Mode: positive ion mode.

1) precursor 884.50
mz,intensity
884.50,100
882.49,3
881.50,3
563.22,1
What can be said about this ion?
Best ion formula, uncertain: C47H76NNaO11P+. Retention time: 183 s.

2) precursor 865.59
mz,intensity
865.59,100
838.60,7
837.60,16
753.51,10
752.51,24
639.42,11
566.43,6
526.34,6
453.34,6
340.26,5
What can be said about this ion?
Ion C47H77N8O7+, likely [M+H]+ of C47H76N8O7; structure open. (p = 0.77). Retention time: 436 s.

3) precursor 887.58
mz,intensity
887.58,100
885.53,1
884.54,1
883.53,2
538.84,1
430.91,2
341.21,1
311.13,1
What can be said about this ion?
Best ion formula, uncertain: C47H76N8NaO7+. Another ion of the same compound would help confirm this. Retention time: 437 s.

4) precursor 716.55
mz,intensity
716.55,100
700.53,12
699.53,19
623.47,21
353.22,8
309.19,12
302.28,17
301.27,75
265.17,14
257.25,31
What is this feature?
Best ion formula, uncertain: C36H78NO12+. This spectrum alone may not be enough to confirm it. (p = 0.55). Retention time: 491 s.
Structure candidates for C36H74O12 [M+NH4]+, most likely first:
CCCCCCCCCCCCCCOCCOCCOCCOCCOCCOCCOCCOCCOCCOCCOCCO, p=0.20
not listed, p=0.80

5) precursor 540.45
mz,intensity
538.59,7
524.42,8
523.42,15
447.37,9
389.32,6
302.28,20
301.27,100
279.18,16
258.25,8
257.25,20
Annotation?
Best ion formula, uncertain: C28H62NO8+. Retention time: 500 s.

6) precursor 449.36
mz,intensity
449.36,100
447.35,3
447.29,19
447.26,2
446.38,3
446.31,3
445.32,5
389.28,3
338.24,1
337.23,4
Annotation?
Best ion formula, uncertain: C26H50NaO4+. Retention time: 650 s.

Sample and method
Sample origin: Fungus (unidentified, possibly Aspergillus)
Setting: brine lake
Tags: Aspergillus
MassIVE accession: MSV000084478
